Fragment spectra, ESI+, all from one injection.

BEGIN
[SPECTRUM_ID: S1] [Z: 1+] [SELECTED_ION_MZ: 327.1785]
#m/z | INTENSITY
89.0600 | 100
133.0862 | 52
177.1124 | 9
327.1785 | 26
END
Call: Ion formula C15H28NaO6+; adduct and structure open. A better scan would help confirm this. Estimated probability 0.92. Observed at 2.0 min.
Assigned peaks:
  89.0600 C4H9O2+
  133.0862 C6H13O3+
  177.1124 C8H17O4+
  327.1785 precursor

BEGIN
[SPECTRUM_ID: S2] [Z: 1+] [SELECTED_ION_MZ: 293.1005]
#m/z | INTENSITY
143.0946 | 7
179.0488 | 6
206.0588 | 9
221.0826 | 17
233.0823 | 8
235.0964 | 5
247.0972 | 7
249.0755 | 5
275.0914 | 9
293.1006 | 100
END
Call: No confident match or formula. Observed at 2.0 min.

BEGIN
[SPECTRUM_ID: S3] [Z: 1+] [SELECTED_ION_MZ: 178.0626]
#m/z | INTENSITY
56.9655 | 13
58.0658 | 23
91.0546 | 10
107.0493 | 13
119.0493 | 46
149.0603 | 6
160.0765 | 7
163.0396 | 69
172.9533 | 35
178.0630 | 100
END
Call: Likely calcium adduct ion: CaC4H14N2O3+. Estimated probability 0.57. Observed at 2.0 min.

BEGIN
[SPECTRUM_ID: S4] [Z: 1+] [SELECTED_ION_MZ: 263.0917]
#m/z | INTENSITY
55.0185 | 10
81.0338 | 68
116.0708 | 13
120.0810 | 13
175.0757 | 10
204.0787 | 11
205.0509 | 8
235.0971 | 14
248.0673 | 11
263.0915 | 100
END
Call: Precursor loses CO to 235.0971. Small ions: 120.0810 C8H10N+, 116.0708 C5H10NO2+, 81.0338 C5H5O+, 55.0185 C3H3O+. Commonly read as 120.0810 (phenylalanine immonium), though other structures fit. Observed at 2.1 min.

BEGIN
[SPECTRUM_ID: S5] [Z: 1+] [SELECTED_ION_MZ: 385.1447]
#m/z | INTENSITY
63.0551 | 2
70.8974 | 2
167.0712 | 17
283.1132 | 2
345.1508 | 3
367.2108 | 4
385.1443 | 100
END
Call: Small ions: 167.0712 C9H11O3+. Candidate ion formulas, none certain: C19H27Cl2N2O2+ (73% of fragment height). Observed at 2.1 min.

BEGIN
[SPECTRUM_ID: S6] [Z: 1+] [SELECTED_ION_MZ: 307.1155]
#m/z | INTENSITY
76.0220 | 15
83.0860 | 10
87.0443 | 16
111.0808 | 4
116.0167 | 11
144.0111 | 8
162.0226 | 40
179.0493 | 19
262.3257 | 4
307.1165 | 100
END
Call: Tentative composition C14H20NaO6+. A better scan would help confirm this. Observed at 2.1 min.

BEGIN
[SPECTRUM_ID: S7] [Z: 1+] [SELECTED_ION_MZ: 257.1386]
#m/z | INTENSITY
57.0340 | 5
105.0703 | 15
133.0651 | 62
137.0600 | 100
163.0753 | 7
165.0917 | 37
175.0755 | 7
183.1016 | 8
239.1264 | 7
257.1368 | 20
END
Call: [M+H]+ of C13H20O5; best candidate, uncertain: 2-[4-(3-Hydroxypropyl)-2-methoxyphenoxy]-1,3-propanediol, COc1cc(CCCO)ccc1OC(CO)CO. Likely class: Phenol ethers. Estimated probability 0.64. Observed at 2.1 min.
Possible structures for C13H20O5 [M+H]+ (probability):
  2-[4-(3-Hydroxypropyl)-2-methoxyphenoxy]-1,3-propanediol, COc1cc(CCCO)ccc1OC(CO)CO (64%)
  something else (36%)
Assigned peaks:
  57.0340 C3H5O+
  105.0703 C8H9+
  133.0651 C9H9O+
  137.0600 C8H9O2+
  163.0753 C10H11O2+ (C3H10O3 lost)
  165.0917 C10H13O2+ (C3H8O3 lost)
  175.0755 C11H11O2+ (C2H10O3 lost)
  183.1016 C10H15O3+ (C3H6O2 lost)
  257.1368 precursor

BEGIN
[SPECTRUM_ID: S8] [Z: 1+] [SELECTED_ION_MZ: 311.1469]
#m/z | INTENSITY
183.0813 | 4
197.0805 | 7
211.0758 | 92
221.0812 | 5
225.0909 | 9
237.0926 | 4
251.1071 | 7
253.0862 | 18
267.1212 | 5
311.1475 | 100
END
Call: Ion formula C14H24NaO6+; adduct and structure open. A better scan would help confirm this. Much of the strong signal is not assigned to this ion. Observed at 2.1 min.

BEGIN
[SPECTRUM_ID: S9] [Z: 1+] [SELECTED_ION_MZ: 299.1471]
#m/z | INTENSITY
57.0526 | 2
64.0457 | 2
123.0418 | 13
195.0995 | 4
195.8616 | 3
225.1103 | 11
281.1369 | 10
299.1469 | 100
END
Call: Likely formula C13H24O6 ([M+Na]+, ion C13H24NaO6+). Estimated probability 0.72. Observed at 2.2 min.
Assigned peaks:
  123.0418 C5H8NaO2+
  195.0995 C9H16NaO3+
  225.1103 C10H18NaO4+ (C3H6O2 lost)
  281.1369 C13H22NaO5+ (H2O lost)
  299.1469 precursor

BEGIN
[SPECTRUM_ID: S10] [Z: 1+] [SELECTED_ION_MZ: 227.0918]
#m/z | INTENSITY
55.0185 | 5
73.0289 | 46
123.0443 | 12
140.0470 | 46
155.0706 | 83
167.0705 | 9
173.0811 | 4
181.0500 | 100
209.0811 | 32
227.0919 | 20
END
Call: [M+H]+ of C11H14O5, probably COc1cc(C(=O)CCO)cc(OC)c1O. Likely class: Organooxygen compounds. Estimated probability 0.73. Observed at 2.2 min.
Possible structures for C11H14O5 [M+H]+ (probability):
  COc1cc(C(=O)CCO)cc(OC)c1O (73%)
  something else (27%)
Assigned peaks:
  55.0185 C3H3O+
  73.0289 C3H5O2+
  123.0443 C7H7O2+
  140.0470 C7H8O3+•
  155.0706 C8H11O3+ from *c1cc(OC)c(O)c(OC)c1
  167.0705 C9H11O3+ (C2H4O2 lost)
  181.0500 C9H9O4+ (C2H6O lost)
  209.0811 C11H13O4+ (H2O lost)
  227.0919 precursor

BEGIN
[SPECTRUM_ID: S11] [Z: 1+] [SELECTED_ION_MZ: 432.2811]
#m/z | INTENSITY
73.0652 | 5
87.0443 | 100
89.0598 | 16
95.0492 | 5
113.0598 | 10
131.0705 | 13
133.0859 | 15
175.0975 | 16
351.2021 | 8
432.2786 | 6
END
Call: [M+NH4]+ of C18H38O10, probably Nonaethylene glycol, OCCOCCOCCOCCOCCOCCOCCOCCOCCO. Likely class: Organooxygen compounds. Estimated probability 0.79. Observed at 2.2 min.
Possible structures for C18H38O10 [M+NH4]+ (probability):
  Nonaethylene glycol, OCCOCCOCCOCCOCCOCCOCCOCCOCCO (79%)
  something else (21%)
Assigned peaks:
  73.0652 C4H9O+
  87.0443 C4H7O2+
  89.0598 C4H9O2+ from *CCOCCO
  95.0492 C6H7O+
  113.0598 C6H9O2+
  131.0705 C6H11O3+
  133.0859 C6H13O3+ from *CCOCCOCCO
  175.0975 C8H15O4+
  351.2021 C16H31O8+ (C2H11NO2 lost)
  432.2786 precursor

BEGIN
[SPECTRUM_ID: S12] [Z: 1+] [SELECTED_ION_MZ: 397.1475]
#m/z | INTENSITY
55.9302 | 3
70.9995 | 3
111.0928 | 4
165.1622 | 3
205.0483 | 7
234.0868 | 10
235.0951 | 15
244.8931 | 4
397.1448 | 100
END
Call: Precursor loses C6H10O5 to 235.0951. Candidate ion formulas, none certain: C17H26NaO9+ (60% of fragment height). If right, neutral C17H26O9, [M+Na]+. If C17H26NaO9+: peaks explained: 235.0951 C11H16NaO4+, 205.0483 C9H10NaO4+. Observed at 2.2 min.

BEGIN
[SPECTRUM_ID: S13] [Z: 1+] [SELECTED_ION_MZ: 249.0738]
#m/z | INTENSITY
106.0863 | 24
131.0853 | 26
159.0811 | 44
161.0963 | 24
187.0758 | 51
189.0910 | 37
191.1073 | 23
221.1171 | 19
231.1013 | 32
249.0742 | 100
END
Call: Ion formula C11H14NaO5+; adduct and structure open. This ion alone may not settle the call. Observed at 2.2 min.

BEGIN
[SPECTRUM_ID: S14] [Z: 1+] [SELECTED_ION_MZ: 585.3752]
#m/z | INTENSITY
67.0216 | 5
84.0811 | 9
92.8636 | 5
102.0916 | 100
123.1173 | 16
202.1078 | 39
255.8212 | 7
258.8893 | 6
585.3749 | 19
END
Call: Tentative composition C30H53N2O9+. Estimated probability 0.69. Observed at 2.2 min.
Possible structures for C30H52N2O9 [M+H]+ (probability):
  CC1(C)CC(OC(=O)CCC(=O)OC2CC(C)(C)N(CCOC(=O)CCC(=O)O)C(C)(C)C2)CC(C)(C)N1CCO (in silico) (10%)
  something else (90%)
Assigned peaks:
  84.0811 C5H10N+
  102.0916 C5H12NO+
  123.1173 C9H15+
  202.1078 C9H16NO4+
  585.3749 precursor

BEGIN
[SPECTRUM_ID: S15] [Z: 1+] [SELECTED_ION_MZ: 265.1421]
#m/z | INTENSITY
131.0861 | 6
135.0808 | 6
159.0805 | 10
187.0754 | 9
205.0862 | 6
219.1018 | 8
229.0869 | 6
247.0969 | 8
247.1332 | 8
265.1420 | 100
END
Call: Tentative composition C13H22NaO4+. A better scan would help confirm this. Observed at 2.3 min.

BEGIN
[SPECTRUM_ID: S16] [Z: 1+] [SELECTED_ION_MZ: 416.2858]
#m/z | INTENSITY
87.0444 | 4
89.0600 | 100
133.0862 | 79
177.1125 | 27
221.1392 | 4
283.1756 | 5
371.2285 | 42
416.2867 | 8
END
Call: Likely formula C18H38O9 ([M+NH4]+, ion C18H42NO9+). Likely class: Organooxygen compounds. Estimated probability 0.84. Observed at 2.3 min.
Possible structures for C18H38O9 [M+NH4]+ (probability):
  3,6,9,12,15,18,21,24-octaoxahexacosan-1-ol, CCOCCOCCOCCOCCOCCOCCOCCOCCO (41%)
  something else (59%)
Assigned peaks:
  89.0600 C4H9O2+
  133.0862 C6H13O3+
  177.1125 C8H17O4+
  221.1392 C10H21O5+
  283.1756 C12H27O7+
  371.2285 C16H35O9+ (C2H7N lost)
  416.2867 precursor

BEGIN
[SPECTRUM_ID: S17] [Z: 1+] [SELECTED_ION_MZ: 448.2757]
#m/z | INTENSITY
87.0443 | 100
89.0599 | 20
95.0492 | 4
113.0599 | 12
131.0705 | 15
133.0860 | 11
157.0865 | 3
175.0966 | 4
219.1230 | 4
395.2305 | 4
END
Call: Tentative composition C18H42NO11+. Estimated probability 0.66. Observed at 2.3 min.
Assigned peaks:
  87.0443 C4H7O2+
  89.0599 C4H9O2+
  113.0599 C6H9O2+
  131.0705 C6H11O3+
  133.0860 C6H13O3+
  175.0966 C8H15O4+
  219.1230 C10H19O5+

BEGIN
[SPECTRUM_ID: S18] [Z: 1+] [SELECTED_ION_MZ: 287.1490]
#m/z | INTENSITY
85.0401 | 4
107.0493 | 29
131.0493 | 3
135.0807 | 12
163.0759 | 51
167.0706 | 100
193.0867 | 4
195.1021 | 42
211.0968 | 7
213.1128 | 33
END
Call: [M+H]+ of C14H22O6; best candidate, uncertain: COc1cc(CCCO)cc(OC)c1OC(CO)CO. Likely class: Benzene and substituted derivatives. Estimated probability 0.68. Observed at 2.3 min.
Possible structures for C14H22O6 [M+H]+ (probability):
  COc1cc(CCCO)cc(OC)c1OC(CO)CO (68%)
  something else (32%)
Assigned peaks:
  107.0493 C7H7O+
  135.0807 C9H11O+
  167.0706 C9H11O3+
  193.0867 C11H13O3+ (C3H10O3 lost)
  195.1021 C11H15O3+ (C3H8O3 lost)
  211.0968 C11H15O4+ (C3H8O2 lost)
  213.1128 C11H17O4+ (C3H6O2 lost)

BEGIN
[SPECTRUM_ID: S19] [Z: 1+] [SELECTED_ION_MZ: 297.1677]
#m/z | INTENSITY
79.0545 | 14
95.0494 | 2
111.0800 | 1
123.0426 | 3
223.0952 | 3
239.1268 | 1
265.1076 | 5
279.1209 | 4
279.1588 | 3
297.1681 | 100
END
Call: Small ions: 95.0494 C6H7O+, 79.0545 C6H7+. Observed at 2.3 min.

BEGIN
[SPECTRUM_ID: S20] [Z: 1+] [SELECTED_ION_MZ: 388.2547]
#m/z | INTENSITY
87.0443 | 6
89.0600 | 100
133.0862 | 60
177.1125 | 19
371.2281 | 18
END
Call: [M+NH4]+ of C16H34O9, probably Octaethylene glycol, OCCOCCOCCOCCOCCOCCOCCOCCO. Likely class: Organooxygen compounds. Estimated probability 0.90. Observed at 2.3 min.
Possible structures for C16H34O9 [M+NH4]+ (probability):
  Octaethylene glycol, OCCOCCOCCOCCOCCOCCOCCOCCO (90%)
  something else (10%)
Assigned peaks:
  87.0443 C4H7O2+
  89.0600 C4H9O2+ from *CCOCCO
  133.0862 C6H13O3+ from *CCOCCOCCO
  177.1125 C8H17O4+ from *CCOCCOCCOCCO
  371.2281 C16H35O9+ (NH3 lost)

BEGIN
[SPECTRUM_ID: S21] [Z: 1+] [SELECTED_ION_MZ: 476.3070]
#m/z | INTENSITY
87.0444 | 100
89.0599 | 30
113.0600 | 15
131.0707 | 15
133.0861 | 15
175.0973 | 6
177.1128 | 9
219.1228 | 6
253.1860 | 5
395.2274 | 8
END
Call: [M+NH4]+ of C20H42O11, probably decaethylene glycol, OCCOCCOCCOCCOCCOCCOCCOCCOCCOCCO. Likely class: Organooxygen compounds. Estimated probability 0.73. Observed at 2.4 min.
Possible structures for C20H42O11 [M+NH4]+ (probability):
  decaethylene glycol, OCCOCCOCCOCCOCCOCCOCCOCCOCCOCCO (73%)
  COC(COCCOCCOCCOCCOCCOCCOCCOCCO)OC (3%)
  something else (24%)
Assigned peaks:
  87.0444 C4H7O2+
  89.0599 C4H9O2+ from *CCOCCO
  113.0600 C6H9O2+
  131.0707 C6H11O3+
  133.0861 C6H13O3+ from *CCOCCOCCO
  175.0973 C8H15O4+
  177.1128 C8H17O4+ from *CCOCCOCCOCCO
  219.1228 C10H19O5+
  395.2274 C18H35O9+ (C2H11NO2 lost)

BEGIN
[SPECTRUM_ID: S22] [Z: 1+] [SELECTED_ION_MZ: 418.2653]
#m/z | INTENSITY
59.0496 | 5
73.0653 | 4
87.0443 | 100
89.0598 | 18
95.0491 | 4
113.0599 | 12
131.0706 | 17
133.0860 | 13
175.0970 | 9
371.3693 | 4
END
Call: Tentatively COC(O)COCCOCCOCCOCCOCCOCCOCCO or a related isomer (C17H36O10, [M+NH4]+). Estimated probability 0.50. Observed at 2.4 min.
Possible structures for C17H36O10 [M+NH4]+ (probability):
  COC(O)COCCOCCOCCOCCOCCOCCOCCO (17%)
  something else (83%)
Assigned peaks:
  59.0496 C3H7O+
  87.0443 C4H7O2+
  89.0598 C4H9O2+
  95.0491 C6H7O+
  113.0599 C6H9O2+
  131.0706 C6H11O3+
  133.0860 C6H13O3+
  175.0970 C8H15O4+

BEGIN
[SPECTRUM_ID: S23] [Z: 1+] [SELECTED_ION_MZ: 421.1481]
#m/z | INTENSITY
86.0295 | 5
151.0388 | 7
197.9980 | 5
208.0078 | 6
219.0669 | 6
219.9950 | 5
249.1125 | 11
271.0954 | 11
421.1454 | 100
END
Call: Tentative composition C19H26NaO9+. A better scan would help confirm this. Estimated probability 0.86. Observed at 2.4 min.
Assigned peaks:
  151.0388 C8H7O3+
  249.1125 C14H17O4+
  271.0954 C14H16NaO4+
  421.1454 precursor

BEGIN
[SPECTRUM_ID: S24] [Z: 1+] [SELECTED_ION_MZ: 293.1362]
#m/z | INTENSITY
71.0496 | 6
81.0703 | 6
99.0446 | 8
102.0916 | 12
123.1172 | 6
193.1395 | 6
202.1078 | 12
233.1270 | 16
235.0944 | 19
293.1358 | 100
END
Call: Likely formula C14H22O5 ([M+Na]+, ion C14H22NaO5+). A better scan would help confirm this. Estimated probability 0.82. Observed at 2.4 min.
Assigned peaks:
  71.0496 C4H7O+
  81.0703 C6H9+
  99.0446 C5H7O2+
  123.1172 C9H15+
  235.0944 C11H16NaO4+ (C3H6O lost)
  293.1358 precursor

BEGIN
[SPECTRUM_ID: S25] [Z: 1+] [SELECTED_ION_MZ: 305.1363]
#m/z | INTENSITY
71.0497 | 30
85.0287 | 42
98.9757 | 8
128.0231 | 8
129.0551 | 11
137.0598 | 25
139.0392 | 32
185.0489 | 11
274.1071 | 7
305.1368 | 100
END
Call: Likely formula C15H22O5 ([M+Na]+, ion C15H22NaO5+). Estimated probability 0.75. Observed at 2.4 min.
Assigned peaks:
  71.0497 C4H7O+
  85.0287 C4H5O2+
  128.0231 C7H5NaO+•
  129.0551 C6H9O3+
  137.0598 C8H9O2+
  139.0392 C7H7O3+
  305.1368 precursor

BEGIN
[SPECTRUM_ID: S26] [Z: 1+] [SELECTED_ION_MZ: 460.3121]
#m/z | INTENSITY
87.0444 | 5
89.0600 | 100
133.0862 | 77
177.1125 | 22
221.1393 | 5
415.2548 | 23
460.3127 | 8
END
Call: [M+NH4]+ of C20H42O10; best candidate, uncertain: PEG-10EO, CCOCCOCCOCCOCCOCCOCCOCCOCCOCCO. Likely class: Organooxygen compounds. Estimated probability 0.55. Observed at 2.4 min.
Possible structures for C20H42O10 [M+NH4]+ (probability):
  PEG-10EO, CCOCCOCCOCCOCCOCCOCCOCCOCCOCCO (55%)
  something else (45%)
Assigned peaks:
  87.0444 C4H7O2+
  89.0600 C4H9O2+
  133.0862 C6H13O3+
  177.1125 C8H17O4+
  221.1393 C10H21O5+
  415.2548 C18H39O10+ (C2H7N lost)
  460.3127 precursor

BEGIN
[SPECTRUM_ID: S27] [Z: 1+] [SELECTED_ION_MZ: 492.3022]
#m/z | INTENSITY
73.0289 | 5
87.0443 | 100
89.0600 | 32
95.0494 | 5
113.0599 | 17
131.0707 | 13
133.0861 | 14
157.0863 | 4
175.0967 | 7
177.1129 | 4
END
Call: Tentatively OCCOCCOCCOCCOCCOOCCOCCOCCOCCOCCO or a related isomer (C20H42O12, [M+NH4]+). Likely class: Organooxygen compounds. Estimated probability 0.52. Observed at 2.5 min.
Possible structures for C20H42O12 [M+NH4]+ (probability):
  OCCOCCOCCOCCOCCOOCCOCCOCCOCCOCCO (20%)
  something else (80%)
Assigned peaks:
  73.0289 C3H5O2+
  87.0443 C4H7O2+
  89.0600 C4H9O2+
  95.0494 C6H7O+
  113.0599 C6H9O2+
  131.0707 C6H11O3+
  133.0861 C6H13O3+
  175.0967 C8H15O4+
  177.1129 C8H17O4+

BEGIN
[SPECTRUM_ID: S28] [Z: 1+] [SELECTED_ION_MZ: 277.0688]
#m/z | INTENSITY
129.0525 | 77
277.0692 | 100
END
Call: [M+Na]+ of C12H14O6; best candidate, uncertain: 2-[2-(2-hydroxyethoxy)ethoxycarbonyl]benzoic acid, O=C(O)c1ccccc1C(=O)OCCOCCO. Likely class: Benzene and substituted derivatives. Estimated probability 0.62. Observed at 2.5 min.
Possible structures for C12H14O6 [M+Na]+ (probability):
  2-[2-(2-hydroxyethoxy)ethoxycarbonyl]benzoic acid, O=C(O)c1ccccc1C(=O)OCCOCCO (62%)
  something else (38%)
Assigned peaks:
  129.0525 C4H10NaO3+
  277.0692 precursor

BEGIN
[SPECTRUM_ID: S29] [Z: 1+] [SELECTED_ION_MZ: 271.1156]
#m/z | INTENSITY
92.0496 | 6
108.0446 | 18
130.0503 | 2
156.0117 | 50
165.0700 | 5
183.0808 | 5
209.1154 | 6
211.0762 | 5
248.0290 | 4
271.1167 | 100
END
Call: Tentative composition C11H20NaO6+. The call may need more than this one scan. Observed at 2.5 min.

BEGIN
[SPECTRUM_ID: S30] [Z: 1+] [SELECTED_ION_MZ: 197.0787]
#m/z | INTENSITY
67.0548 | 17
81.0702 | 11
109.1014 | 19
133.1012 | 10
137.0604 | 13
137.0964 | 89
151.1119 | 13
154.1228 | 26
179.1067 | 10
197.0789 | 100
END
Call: Tentative composition C8H14NaO4+. Observed at 2.5 min.

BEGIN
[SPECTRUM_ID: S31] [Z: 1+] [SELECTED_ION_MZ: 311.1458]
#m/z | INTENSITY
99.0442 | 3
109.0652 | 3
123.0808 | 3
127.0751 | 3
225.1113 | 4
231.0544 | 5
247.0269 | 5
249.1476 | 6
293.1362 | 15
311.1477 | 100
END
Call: Tentative composition C14H24NaO6+. A better scan would help confirm this. Estimated probability 0.78. Observed at 2.5 min.
Assigned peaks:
  99.0442 C5H7O2+
  109.0652 C7H9O+
  123.0808 C8H11O+
  127.0751 C7H11O2+
  249.1476 C13H22NaO3+ (CH2O3 lost)
  293.1362 C14H22NaO5+ (H2O lost)
  311.1477 precursor

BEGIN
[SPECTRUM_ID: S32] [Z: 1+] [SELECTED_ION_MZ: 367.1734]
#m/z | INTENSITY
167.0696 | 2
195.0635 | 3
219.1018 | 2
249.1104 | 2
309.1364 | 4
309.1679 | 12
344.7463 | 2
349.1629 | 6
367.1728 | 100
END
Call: Tentative composition C17H28NaO7+. Estimated probability 0.71. Observed at 2.5 min.
Possible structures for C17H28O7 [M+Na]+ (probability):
  Monic acid A, CC(=CC(=O)O)CC1OCC(CC2OC2C(C)C(C)O)C(O)C1O (43%)
  something else (57%)
Assigned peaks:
  195.0635 C8H12NaO4+
  249.1104 C12H18NaO4+
  309.1679 C15H26NaO5+ (C2H2O2 lost)
  349.1629 C17H26NaO6+ (H2O lost)
  367.1728 precursor

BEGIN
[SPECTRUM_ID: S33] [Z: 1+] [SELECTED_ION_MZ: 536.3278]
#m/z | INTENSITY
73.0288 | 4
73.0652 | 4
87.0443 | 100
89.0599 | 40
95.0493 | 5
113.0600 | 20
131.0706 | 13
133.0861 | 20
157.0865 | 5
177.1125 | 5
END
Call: Likely formula C22H46O13 ([M+NH4]+, ion C22H50NO13+). Likely class: Organooxygen compounds. Estimated probability 0.84. Observed at 2.5 min.
Assigned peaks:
  73.0288 C3H5O2+
  73.0652 C4H9O+
  87.0443 C4H7O2+
  89.0599 C4H9O2+
  95.0493 C6H7O+
  113.0600 C6H9O2+
  131.0706 C6H11O3+
  133.0861 C6H13O3+
  157.0865 C8H13O3+
  177.1125 C8H17O4+

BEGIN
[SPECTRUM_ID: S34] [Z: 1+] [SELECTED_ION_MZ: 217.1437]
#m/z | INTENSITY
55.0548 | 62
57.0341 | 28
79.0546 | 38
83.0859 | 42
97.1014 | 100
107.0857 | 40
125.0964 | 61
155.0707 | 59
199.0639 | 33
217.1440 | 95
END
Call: Tentatively the lipid MG 8:0;O (C11H22O5, [M+H-H2O]+). Estimated probability 0.76. Observed at 2.5 min.
Assigned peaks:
  55.0548 C4H7+
  57.0341 C3H5O+
  79.0546 C6H7+
  83.0859 C6H11+
  97.1014 C7H13+
  107.0857 C8H11+
  125.0964 C8H13O+ (C3H8O3 lost)
  155.0707 C8H11O3+ (C3H10O lost)
  217.1440 precursor

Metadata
Species: Homo sapiens
Instrument: Q Exactive
Method: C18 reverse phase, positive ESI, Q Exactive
Clinical group: Staphylococcus aureus device infection
Material: skin swab
Time: day 10
Extract: ethanol-water (1:1)
Treatment: bacteriophage therapy with antibiotics
Title: Bacteriophage
